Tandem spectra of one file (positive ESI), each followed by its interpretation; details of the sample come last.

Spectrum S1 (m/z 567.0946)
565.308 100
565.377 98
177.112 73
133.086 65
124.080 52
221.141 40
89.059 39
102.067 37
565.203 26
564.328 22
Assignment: By mass alone: 133.086 C6H13O3+. Retention 4.0 min.

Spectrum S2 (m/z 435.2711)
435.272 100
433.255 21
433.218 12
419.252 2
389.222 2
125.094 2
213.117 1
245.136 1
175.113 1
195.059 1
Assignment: Best ion formula, uncertain: C23H40NaO6+. Retention 4.3 min.

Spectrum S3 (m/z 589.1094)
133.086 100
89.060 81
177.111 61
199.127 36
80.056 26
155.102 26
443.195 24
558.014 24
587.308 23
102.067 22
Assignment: By mass alone: 133.086 C6H13O3+, 89.060 C4H9O2+. Retention 4.0 min.

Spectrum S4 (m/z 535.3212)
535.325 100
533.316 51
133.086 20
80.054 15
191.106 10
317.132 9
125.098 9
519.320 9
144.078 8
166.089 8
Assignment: No annotation. Retention 4.1 min.

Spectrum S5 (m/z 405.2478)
387.237 100 C20H35O7+ (loss of H2O)
245.138 34 C12H21O5+
217.143 21 C11H21O4+
369.228 18
227.127 18 C12H19O4+
388.242 17
171.101 14 C9H15O3+
125.096 11 C8H13O+
403.213 5
370.233 5
Assignment: Best ion formula, uncertain: C20H37O8+. Retention 4.0 min.

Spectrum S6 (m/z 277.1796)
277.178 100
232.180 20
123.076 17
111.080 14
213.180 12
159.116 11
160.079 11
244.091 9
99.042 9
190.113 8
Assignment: Best ion formula, uncertain: C17H25O3+. Retention 4.1 min.

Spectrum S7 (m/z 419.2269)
401.218 100 C21H29N4O4+ (loss of H2O)
213.110 56 C9H15N3O3+•
227.127 49 C12H19O4+
245.139 37 C13H17N4O+
231.123 28 C12H15N4O+
383.208 28 C21H27N4O3+ (loss of 2 H2O)
402.223 16
171.102 15 C9H15O3+
125.094 12
157.085 11 C8H13O3+
Assignment: Best ion formula, uncertain: C21H31N4O5+. A better scan would help confirm this. Retention 4.0 min.

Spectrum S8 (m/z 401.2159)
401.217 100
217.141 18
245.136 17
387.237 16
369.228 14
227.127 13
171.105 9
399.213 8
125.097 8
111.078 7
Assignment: Best ion formula, uncertain: C20H33O8+. A better scan would help confirm this. Retention 4.0 min.

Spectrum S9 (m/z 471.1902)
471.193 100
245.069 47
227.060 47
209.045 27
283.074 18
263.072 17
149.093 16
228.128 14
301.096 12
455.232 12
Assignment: Not annotated. Retention 4.2 min.

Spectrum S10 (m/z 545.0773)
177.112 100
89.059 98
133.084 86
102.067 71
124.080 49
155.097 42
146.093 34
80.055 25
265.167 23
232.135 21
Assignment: By mass alone: 89.059 C4H9O2+. Retention 3.9 min.

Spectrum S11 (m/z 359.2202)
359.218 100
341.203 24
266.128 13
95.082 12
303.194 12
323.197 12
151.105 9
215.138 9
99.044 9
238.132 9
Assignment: Best ion formula, uncertain: C22H31O4+. A better scan would help confirm this. Retention 4.1 min.

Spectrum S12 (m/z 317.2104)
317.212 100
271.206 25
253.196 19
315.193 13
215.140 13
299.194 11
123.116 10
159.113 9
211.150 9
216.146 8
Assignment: Ion C20H29O3+, likely [M+H]+ of C20H28O3; structure open. Retention 4.3 min.

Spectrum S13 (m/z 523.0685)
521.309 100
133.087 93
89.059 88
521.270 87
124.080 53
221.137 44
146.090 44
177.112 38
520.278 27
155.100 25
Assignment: By mass alone: 89.059 C4H9O2+. Retention 3.9 min.

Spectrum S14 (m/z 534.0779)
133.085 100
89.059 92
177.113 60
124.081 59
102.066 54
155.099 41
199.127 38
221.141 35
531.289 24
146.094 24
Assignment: By mass alone: 133.085 C6H13O3+, 89.059 C4H9O2+. Retention 3.9 min.

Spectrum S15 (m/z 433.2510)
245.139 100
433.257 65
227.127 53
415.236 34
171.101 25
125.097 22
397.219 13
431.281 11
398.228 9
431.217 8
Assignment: By mass alone: 171.101 C9H15O3+. Retention 4.1 min.

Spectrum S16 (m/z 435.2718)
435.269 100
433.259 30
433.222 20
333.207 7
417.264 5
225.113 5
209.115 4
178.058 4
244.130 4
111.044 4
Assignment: Best ion formula, uncertain: C23H40NaO6+. A better scan would help confirm this. Retention 3.9 min.

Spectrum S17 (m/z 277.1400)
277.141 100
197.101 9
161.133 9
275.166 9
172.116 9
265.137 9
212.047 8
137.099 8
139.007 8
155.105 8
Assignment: Best ion formula, uncertain: C14H22NaO4+. This ion alone may not settle the call. Retention 4.3 min.

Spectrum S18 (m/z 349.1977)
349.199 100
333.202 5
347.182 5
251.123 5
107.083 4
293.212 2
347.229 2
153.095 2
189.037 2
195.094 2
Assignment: Best ion formula, uncertain: C18H30NaO5+. A better scan would help confirm this. Retention 3.9 min.

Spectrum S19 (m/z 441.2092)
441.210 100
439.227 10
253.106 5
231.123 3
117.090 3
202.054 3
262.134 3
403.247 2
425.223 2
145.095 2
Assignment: Best ion formula, uncertain: C20H34NaO9+. This ion alone may not settle the call. Retention 3.9 min.

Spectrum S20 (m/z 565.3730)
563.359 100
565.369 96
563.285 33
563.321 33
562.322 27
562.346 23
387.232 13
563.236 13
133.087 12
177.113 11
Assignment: Best ion formula, uncertain: C32H53O8+. Retention 4.3 min.

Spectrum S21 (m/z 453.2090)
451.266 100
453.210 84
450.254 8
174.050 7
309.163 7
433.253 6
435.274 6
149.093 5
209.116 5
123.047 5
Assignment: Best ion formula, uncertain: C21H34NaO9+. This ion alone may not settle the call. Retention 4.0 min.

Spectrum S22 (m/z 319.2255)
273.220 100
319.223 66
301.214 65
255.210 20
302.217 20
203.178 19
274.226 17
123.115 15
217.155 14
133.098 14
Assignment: Mass differences fit H2O to 301.214, CH2O2 to 273.220. Formula candidates: C20H31O3+ 0.85. Assuming C20H31O3+: assigned ions: 301.214 C20H29O2+, 273.220 C19H29O+, 255.210 C19H27+, 203.178 C15H23+. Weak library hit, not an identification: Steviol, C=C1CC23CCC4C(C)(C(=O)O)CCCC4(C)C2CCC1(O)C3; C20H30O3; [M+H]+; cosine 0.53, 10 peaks. Retention 4.1 min.

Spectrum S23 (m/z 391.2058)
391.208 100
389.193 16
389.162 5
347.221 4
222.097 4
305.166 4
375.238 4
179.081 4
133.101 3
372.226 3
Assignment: By mass alone: 133.101 C10H13+. Retention 3.8 min.

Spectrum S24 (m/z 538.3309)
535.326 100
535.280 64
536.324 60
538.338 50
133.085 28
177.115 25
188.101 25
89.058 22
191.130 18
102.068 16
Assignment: No annotation. Retention 3.9 min.

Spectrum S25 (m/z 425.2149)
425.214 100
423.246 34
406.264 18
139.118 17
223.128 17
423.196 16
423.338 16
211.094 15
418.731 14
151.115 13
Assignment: Not annotated. Retention 4.2 min.

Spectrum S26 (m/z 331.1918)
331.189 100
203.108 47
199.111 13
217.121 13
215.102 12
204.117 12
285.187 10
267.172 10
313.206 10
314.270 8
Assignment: Unknown. Retention 4.2 min.

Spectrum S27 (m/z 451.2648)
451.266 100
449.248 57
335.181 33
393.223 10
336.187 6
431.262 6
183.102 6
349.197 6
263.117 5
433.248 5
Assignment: Best ion formula, uncertain: C23H40NaO7+. A better scan would help confirm this. Retention 3.9 min.

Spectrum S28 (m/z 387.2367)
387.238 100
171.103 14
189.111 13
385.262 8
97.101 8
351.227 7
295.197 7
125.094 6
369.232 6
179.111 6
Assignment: Best ion formula, uncertain: C20H35O7+. A better scan would help confirm this. Retention 4.0 min.

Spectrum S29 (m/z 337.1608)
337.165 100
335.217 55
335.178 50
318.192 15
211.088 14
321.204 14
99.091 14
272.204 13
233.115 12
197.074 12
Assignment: Unknown. Retention 4.2 min.

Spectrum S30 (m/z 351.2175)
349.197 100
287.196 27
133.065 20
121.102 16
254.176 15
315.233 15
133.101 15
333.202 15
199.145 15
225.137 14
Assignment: By mass alone: 133.101 C10H13+. Retention 4.3 min.
